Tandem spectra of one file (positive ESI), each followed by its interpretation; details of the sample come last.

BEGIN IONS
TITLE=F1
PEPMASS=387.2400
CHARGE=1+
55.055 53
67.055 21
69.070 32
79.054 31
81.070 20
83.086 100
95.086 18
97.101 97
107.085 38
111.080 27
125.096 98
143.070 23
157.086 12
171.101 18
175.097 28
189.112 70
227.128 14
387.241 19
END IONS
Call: By mass alone: 171.101 C9H15O3+, 157.086 C8H13O3+, 143.070 C7H11O3+, 111.080 C7H11O+, 107.085 C8H11+, 97.101 C7H13+, 95.086 C7H11+, 83.086 C6H11+, 81.070 C6H9+, 79.054 C6H7+, 69.070 C5H9+, 67.055 C5H7+, 55.055 C4H7+. Candidate ion formulas, none certain: C19H36N2O4P+ 0.10. It comes off at 384 s.

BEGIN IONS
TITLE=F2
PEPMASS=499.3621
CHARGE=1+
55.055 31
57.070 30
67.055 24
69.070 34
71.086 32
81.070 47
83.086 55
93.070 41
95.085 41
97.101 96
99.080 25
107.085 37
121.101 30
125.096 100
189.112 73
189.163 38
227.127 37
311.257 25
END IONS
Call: Tentative composition C28H51O7+. It comes off at 399 s.
Peak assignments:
  m/z 55.055 C4H7+
  m/z 57.070 C4H9+
  m/z 67.055 C5H7+
  m/z 69.070 C5H9+
  m/z 71.086 C5H11+
  m/z 81.070 C6H9+
  m/z 83.086 C6H11+
  m/z 93.070 C7H9+
  m/z 95.085 C7H11+
  m/z 97.101 C7H13+
  m/z 99.080 C6H11O+
  m/z 107.085 C8H11+
  m/z 189.112 C9H17O4+
  m/z 189.163 C14H21+
  m/z 227.127 C12H19O4+
  m/z 311.257 C19H35O3+ (C9H16O4 lost)

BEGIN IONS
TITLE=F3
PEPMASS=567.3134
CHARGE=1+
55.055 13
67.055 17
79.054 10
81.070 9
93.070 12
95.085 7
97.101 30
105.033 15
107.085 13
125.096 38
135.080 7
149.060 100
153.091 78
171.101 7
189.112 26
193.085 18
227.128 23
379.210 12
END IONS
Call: Tentative composition C28H48NaO10+. It comes off at 387 s.
Peak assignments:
  m/z 55.055 C4H7+
  m/z 67.055 C5H7+
  m/z 79.054 C6H7+
  m/z 81.070 C6H9+
  m/z 93.070 C7H9+
  m/z 95.085 C7H11+
  m/z 97.101 C7H13+
  m/z 105.033 C7H5O+
  m/z 107.085 C8H11+
  m/z 149.060 C9H9O2+
  m/z 153.091 C9H13O2+
  m/z 171.101 C9H15O3+
  m/z 189.112 C9H17O4+
  m/z 193.085 C11H13O3+
  m/z 227.128 C12H19O4+

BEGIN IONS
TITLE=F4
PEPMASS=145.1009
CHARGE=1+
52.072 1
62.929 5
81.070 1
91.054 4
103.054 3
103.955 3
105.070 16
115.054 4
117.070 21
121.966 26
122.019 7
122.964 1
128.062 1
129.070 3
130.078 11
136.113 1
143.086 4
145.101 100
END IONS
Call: The ion is C11H13+. Estimated probability 1.00. It comes off at 369 s.
Peak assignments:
  m/z 91.054 C7H7+ (C4H6 lost)
  m/z 103.054 C8H7+ (C3H6 lost)
  m/z 105.070 C8H9+ (C3H4 lost)
  m/z 115.054 C9H7+ (C2H6 lost)
  m/z 117.070 C9H9+ (C2H4 lost)
  m/z 129.070 C10H9+ (CH4 lost)
  m/z 130.078 C10H10+•
  m/z 145.101 precursor

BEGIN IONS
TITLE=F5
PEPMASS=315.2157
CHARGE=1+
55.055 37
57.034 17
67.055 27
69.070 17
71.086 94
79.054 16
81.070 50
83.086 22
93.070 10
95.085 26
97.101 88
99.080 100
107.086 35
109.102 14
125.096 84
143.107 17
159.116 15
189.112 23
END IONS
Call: Tentative composition C17H31O5+. Estimated probability 0.81. It comes off at 384 s.
Peak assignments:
  m/z 55.055 C4H7+
  m/z 57.034 C3H5O+
  m/z 67.055 C5H7+
  m/z 69.070 C5H9+
  m/z 71.086 C5H11+
  m/z 79.054 C6H7+
  m/z 81.070 C6H9+
  m/z 83.086 C6H11+
  m/z 93.070 C7H9+
  m/z 95.085 C7H11+
  m/z 97.101 C7H13+
  m/z 99.080 C6H11O+
  m/z 107.086 C8H11+
  m/z 109.102 C8H13+
  m/z 143.107 C8H15O2+ (C9H16O3 lost)
  m/z 159.116 C12H15+ (C5H16O5 lost)
  m/z 189.112 C9H17O4+ (C8H14O lost)

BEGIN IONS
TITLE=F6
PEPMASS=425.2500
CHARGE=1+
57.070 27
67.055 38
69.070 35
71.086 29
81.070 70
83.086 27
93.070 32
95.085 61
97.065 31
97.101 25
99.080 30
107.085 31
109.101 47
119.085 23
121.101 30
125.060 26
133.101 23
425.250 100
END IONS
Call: By mass alone: 133.101 C10H13+, 125.060 C7H9O2+, 119.085 C9H11+, 109.101 C8H13+, 107.085 C8H11+, 99.080 C6H11O+, 97.101 C7H13+, 97.065 C6H9O+, 95.085 C7H11+, 93.070 C7H9+, 83.086 C6H11+, 81.070 C6H9+, 71.086 C5H11+, 67.055 C5H7+, 57.070 C4H9+. Candidate ion formulas, none certain: C21H38NaO7+ 0.13; C27H37O2S+ 0.12. It comes off at 407 s.

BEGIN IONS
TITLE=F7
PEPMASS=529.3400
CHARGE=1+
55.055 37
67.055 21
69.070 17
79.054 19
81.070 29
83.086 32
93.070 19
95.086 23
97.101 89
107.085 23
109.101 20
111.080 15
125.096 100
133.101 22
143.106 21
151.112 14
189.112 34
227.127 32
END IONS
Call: By mass alone: 151.112 C10H15O+, 143.106 C8H15O2+, 133.101 C10H13+, 111.080 C7H11O+, 109.101 C8H13+, 107.085 C8H11+, 97.101 C7H13+, 95.086 C7H11+, 93.070 C7H9+, 83.086 C6H11+, 81.070 C6H9+, 79.054 C6H7+, 69.070 C5H9+, 67.055 C5H7+, 55.055 C4H7+. It comes off at 362 s.

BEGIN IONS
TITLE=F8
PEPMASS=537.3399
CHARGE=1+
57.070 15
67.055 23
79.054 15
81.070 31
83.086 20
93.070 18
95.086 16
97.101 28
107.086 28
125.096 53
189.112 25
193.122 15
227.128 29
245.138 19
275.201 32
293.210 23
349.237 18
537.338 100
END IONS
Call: By mass alone: 107.086 C8H11+, 97.101 C7H13+, 95.086 C7H11+, 93.070 C7H9+, 83.086 C6H11+, 81.070 C6H9+, 79.054 C6H7+, 67.055 C5H7+, 57.070 C4H9+. Candidate ion formulas, none certain: C30H49O8+ 0.24. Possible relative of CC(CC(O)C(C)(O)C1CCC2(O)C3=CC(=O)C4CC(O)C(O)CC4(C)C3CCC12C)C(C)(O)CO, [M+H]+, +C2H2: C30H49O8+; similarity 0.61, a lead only. It comes off at 415 s.

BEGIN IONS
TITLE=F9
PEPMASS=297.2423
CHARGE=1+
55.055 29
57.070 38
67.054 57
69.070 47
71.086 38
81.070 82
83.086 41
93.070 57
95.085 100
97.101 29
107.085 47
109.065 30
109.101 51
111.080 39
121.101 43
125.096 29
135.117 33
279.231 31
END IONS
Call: Tentatively the lipid FA 18:1;O2 (C18H34O4, [M+H-H2O]+). Estimated probability 0.52. It comes off at 371 s.
Peak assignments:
  m/z 55.055 C4H7+
  m/z 57.070 C4H9+
  m/z 67.054 C5H7+
  m/z 69.070 C5H9+
  m/z 71.086 C5H11+
  m/z 81.070 C6H9+
  m/z 83.086 C6H11+
  m/z 93.070 C7H9+
  m/z 95.085 C7H11+
  m/z 97.101 C7H13+
  m/z 107.085 C8H11+ (C10H22O3 lost)
  m/z 109.065 C7H9O+ (C11H24O2 lost)
  m/z 109.101 C8H13+ (C10H20O3 lost)
  m/z 111.080 C7H11O+ (C11H22O2 lost)
  m/z 135.117 C10H15+ (C8H18O3 lost)
  m/z 279.231 C18H31O2+ (H2O lost)

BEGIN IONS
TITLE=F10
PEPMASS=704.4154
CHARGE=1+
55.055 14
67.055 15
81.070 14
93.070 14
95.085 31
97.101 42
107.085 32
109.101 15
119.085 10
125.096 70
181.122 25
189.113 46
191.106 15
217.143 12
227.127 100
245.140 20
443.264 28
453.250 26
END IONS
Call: By mass alone: 119.085 C9H11+, 109.101 C8H13+, 107.085 C8H11+, 97.101 C7H13+, 95.085 C7H11+, 93.070 C7H9+, 81.070 C6H9+, 67.055 C5H7+, 55.055 C4H7+. Candidate ion formulas, none certain: C42H58NO8+ 0.40. It comes off at 388 s.

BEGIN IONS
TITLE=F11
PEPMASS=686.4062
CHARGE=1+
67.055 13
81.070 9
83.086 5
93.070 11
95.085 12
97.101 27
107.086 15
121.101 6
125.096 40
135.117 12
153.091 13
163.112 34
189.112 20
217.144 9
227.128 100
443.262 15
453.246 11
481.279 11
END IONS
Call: By mass alone: 163.112 C11H15O+, 153.091 C9H13O2+, 135.117 C10H15+, 107.086 C8H11+, 97.101 C7H13+, 95.085 C7H11+, 93.070 C7H9+, 83.086 C6H11+, 81.070 C6H9+, 67.055 C5H7+. It comes off at 411 s.

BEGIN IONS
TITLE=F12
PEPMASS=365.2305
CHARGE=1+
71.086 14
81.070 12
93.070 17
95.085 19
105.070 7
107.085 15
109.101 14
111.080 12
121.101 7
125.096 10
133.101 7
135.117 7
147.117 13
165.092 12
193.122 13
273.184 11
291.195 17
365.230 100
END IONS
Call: Tentative composition C21H33O5+. This scan alone may not settle the call. Estimated probability 0.72. It comes off at 377 s.
Peak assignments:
  m/z 71.086 C5H11+
  m/z 81.070 C6H9+
  m/z 93.070 C7H9+
  m/z 95.085 C7H11+
  m/z 105.070 C8H9+
  m/z 107.085 C8H11+
  m/z 109.101 C8H13+
  m/z 111.080 C7H11O+
  m/z 133.101 C10H13+
  m/z 135.117 C10H15+
  m/z 147.117 C11H15+
  m/z 165.092 C10H13O2+
  m/z 193.122 C12H17O2+ (C9H16O3 lost)
  m/z 273.184 C18H25O2+ (C3H8O3 lost)
  m/z 291.195 C18H27O3+ (C3H6O2 lost)
  m/z 365.230 precursor
Structure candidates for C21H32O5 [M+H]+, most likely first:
  Negundoin b, CC(=O)OC1CCC2(C)C(CCC(C)C23CCC(=CC(=O)O)O3)C1(C)C (0.10)
  Pteridic acid A, CCC1C=CC2(OC1C)OC(C(C)C=CC=CC(=O)O)C(C)C(O)C2C (0.03)
  something else (0.87)

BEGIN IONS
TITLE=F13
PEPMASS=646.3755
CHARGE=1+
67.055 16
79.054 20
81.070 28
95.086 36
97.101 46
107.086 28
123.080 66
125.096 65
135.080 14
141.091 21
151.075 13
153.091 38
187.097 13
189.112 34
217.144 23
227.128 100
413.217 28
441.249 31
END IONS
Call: C32H56NO12+; most likely C32H52O12 as [M+NH4]+. No structure assigned. Estimated probability 0.79. It comes off at 381 s.
Peak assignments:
  m/z 67.055 C5H7+
  m/z 79.054 C6H7+
  m/z 81.070 C6H9+
  m/z 95.086 C7H11+
  m/z 97.101 C7H13+
  m/z 107.086 C8H11+
  m/z 141.091 C8H13O2+
  m/z 151.075 C9H11O2+
  m/z 153.091 C9H13O2+
  m/z 187.097 C9H15O4+
  m/z 189.112 C9H17O4+
  m/z 217.144 C11H21O4+
  m/z 227.128 C12H19O4+
  m/z 413.217 C21H33O8+
  m/z 441.249 C23H37O8+

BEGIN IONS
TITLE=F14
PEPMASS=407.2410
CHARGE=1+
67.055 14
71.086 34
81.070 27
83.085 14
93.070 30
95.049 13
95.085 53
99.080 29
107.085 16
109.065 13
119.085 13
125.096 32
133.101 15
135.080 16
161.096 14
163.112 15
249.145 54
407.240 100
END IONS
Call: By mass alone: 133.101 C10H13+, 119.085 C9H11+, 109.065 C7H9O+, 107.085 C8H11+, 99.080 C6H11O+, 95.085 C7H11+, 95.049 C6H7O+, 93.070 C7H9+, 83.085 C6H11+, 81.070 C6H9+, 71.086 C5H11+, 67.055 C5H7+. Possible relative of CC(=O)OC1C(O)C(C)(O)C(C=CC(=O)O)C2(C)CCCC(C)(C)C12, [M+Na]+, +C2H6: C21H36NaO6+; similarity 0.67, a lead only. It comes off at 361 s.

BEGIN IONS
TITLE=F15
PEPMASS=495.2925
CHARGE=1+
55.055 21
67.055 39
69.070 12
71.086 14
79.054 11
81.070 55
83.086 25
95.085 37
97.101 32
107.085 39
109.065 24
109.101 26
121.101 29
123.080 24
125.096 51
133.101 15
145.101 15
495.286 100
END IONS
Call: By mass alone: 145.101 C11H13+, 133.101 C10H13+, 109.101 C8H13+, 109.065 C7H9O+, 107.085 C8H11+, 97.101 C7H13+, 95.085 C7H11+, 83.086 C6H11+, 81.070 C6H9+, 79.054 C6H7+, 71.086 C5H11+, 69.070 C5H9+, 67.055 C5H7+, 55.055 C4H7+. Candidate ion formulas, none certain: C25H44NaO8+ 0.15. It comes off at 362 s.

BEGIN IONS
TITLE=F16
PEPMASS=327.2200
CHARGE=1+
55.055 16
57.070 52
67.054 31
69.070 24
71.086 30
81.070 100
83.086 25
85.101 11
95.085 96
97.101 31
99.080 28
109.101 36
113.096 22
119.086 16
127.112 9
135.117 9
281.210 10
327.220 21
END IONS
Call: By mass alone: 135.117 C10H15+, 127.112 C8H15O+, 119.086 C9H11+, 113.096 C7H13O+, 109.101 C8H13+, 99.080 C6H11O+, 97.101 C7H13+, 95.085 C7H11+, 85.101 C6H13+, 83.086 C6H11+, 81.070 C6H9+, 71.086 C5H11+, 69.070 C5H9+, 67.054 C5H7+, 57.070 C4H9+, 55.055 C4H7+. It comes off at 414 s.

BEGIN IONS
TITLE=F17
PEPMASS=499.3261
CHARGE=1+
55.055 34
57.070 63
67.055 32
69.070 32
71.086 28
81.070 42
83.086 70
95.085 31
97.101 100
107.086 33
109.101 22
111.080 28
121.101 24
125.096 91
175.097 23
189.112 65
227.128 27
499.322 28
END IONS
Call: Candidate ion formulas, none certain: C27H47O8+ 0.82. Under C27H47O8+: fragments: 227.128 C12H19O4+, 189.112 C9H17O4+, 175.097 C8H15O4+, 111.080 C7H11O+, 109.101 C8H13+, 107.086 C8H11+, 97.101 C7H13+, 95.085 C7H11+, 83.086 C6H11+, 81.070 C6H9+, 71.086 C5H11+, 69.070 C5H9+, 67.055 C5H7+, 57.070 C4H9+, 55.055 C4H7+. It comes off at 405 s.

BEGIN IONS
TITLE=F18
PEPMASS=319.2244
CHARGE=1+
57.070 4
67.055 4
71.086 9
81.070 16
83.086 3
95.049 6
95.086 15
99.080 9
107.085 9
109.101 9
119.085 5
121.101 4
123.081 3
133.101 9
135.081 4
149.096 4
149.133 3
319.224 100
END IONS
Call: Tentative composition C18H32NaO3+. This ion alone may not settle the call. Estimated probability 0.83. It comes off at 404 s.
Peak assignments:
  m/z 57.070 C4H9+
  m/z 67.055 C5H7+
  m/z 71.086 C5H11+
  m/z 81.070 C6H9+
  m/z 83.086 C6H11+
  m/z 95.049 C6H7O+
  m/z 95.086 C7H11+
  m/z 99.080 C6H11O+
  m/z 107.085 C8H11+
  m/z 109.101 C8H13+
  m/z 119.085 C9H11+
  m/z 133.101 C10H13+ (C8H19NaO3 lost)
  m/z 149.096 C10H13O+ (C8H19NaO2 lost)
  m/z 149.133 C11H17+ (C7H15NaO3 lost)
  m/z 319.224 precursor

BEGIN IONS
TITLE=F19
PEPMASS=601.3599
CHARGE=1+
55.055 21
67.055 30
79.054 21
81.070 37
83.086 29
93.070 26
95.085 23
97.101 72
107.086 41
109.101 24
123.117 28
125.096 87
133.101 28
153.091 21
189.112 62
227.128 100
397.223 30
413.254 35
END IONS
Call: By mass alone: 153.091 C9H13O2+, 133.101 C10H13+, 123.117 C9H15+, 109.101 C8H13+, 107.086 C8H11+, 97.101 C7H13+, 95.085 C7H11+, 93.070 C7H9+, 83.086 C6H11+, 81.070 C6H9+, 79.054 C6H7+, 67.055 C5H7+, 55.055 C4H7+. It comes off at 361 s.

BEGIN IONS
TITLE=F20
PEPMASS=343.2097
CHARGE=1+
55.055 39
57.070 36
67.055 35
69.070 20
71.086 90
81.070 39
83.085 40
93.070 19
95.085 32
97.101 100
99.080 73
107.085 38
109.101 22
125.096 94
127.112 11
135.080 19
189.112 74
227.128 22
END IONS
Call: Tentative composition C18H31O6+. This ion alone may not settle the call. Estimated probability 0.87. It comes off at 376 s.
Peak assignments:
  m/z 55.055 C4H7+
  m/z 57.070 C4H9+
  m/z 67.055 C5H7+
  m/z 69.070 C5H9+
  m/z 71.086 C5H11+
  m/z 81.070 C6H9+
  m/z 83.085 C6H11+
  m/z 93.070 C7H9+
  m/z 95.085 C7H11+
  m/z 97.101 C7H13+
  m/z 99.080 C6H11O+
  m/z 107.085 C8H11+
  m/z 109.101 C8H13+
  m/z 127.112 C8H15O+
  m/z 189.112 C9H17O4+ (C9H14O2 lost)
  m/z 227.128 C12H19O4+ (C6H12O2 lost)

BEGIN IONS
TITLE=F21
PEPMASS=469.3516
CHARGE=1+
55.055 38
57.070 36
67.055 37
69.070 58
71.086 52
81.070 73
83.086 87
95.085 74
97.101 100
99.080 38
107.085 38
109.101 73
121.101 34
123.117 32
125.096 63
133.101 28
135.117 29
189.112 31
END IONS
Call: Tentative composition C27H49O6+. This spectrum alone may not be enough to confirm it. Estimated probability 0.59. It comes off at 409 s.
Peak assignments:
  m/z 55.055 C4H7+
  m/z 57.070 C4H9+
  m/z 67.055 C5H7+
  m/z 69.070 C5H9+
  m/z 71.086 C5H11+
  m/z 81.070 C6H9+
  m/z 83.086 C6H11+
  m/z 95.085 C7H11+
  m/z 97.101 C7H13+
  m/z 99.080 C6H11O+
  m/z 107.085 C8H11+
  m/z 109.101 C8H13+
  m/z 123.117 C9H15+
  m/z 133.101 C10H13+
  m/z 135.117 C10H15+
  m/z 189.112 C9H17O4+

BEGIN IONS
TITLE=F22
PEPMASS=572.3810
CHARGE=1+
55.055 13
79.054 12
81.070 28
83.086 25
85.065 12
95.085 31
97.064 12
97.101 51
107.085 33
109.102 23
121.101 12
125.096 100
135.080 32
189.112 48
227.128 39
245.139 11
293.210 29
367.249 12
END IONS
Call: By mass alone: 109.102 C8H13+, 107.085 C8H11+, 97.101 C7H13+, 97.064 C6H9O+, 95.085 C7H11+, 85.065 C5H9O+, 83.086 C6H11+, 81.070 C6H9+, 79.054 C6H7+, 55.055 C4H7+. It comes off at 414 s.

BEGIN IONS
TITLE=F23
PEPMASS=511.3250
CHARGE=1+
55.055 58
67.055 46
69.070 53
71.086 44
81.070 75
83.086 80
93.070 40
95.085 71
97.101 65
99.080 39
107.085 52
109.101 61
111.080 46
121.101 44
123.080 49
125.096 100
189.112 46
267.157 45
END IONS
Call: C28H47O8+; most likely C28H46O8 as [M+H]+. No structure assigned. Estimated probability 0.72. It comes off at 368 s.
Peak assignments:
  m/z 55.055 C4H7+
  m/z 67.055 C5H7+
  m/z 69.070 C5H9+
  m/z 71.086 C5H11+
  m/z 81.070 C6H9+
  m/z 83.086 C6H11+
  m/z 93.070 C7H9+
  m/z 95.085 C7H11+
  m/z 97.101 C7H13+
  m/z 99.080 C6H11O+
  m/z 107.085 C8H11+
  m/z 109.101 C8H13+
  m/z 111.080 C7H11O+
  m/z 189.112 C9H17O4+

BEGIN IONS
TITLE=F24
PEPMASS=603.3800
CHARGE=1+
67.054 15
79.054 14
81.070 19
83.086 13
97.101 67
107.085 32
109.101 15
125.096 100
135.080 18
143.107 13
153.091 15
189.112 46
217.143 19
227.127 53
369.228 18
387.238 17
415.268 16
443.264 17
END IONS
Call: By mass alone: 153.091 C9H13O2+, 143.107 C8H15O2+, 109.101 C8H13+, 107.085 C8H11+, 97.101 C7H13+, 83.086 C6H11+, 81.070 C6H9+, 79.054 C6H7+, 67.054 C5H7+. It comes off at 383 s.

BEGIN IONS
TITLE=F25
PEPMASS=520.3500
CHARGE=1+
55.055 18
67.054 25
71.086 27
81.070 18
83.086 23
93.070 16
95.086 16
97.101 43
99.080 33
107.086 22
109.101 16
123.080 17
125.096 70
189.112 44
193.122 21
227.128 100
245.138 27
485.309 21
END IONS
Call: By mass alone: 109.101 C8H13+, 107.086 C8H11+, 99.080 C6H11O+, 97.101 C7H13+, 95.086 C7H11+, 93.070 C7H9+, 83.086 C6H11+, 81.070 C6H9+, 71.086 C5H11+, 67.054 C5H7+, 55.055 C4H7+. It comes off at 390 s.

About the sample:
Organism: Homo sapiens
Mass spectrometer: Q Exactive
This injection: method: C18 reverse phase, positive mode, Q Exactive; material: stool; treatment: sleep restriction/sleep loss; time: visit 1; extract: ethanol-water (9:1)
Project: ONR Primary - Stool
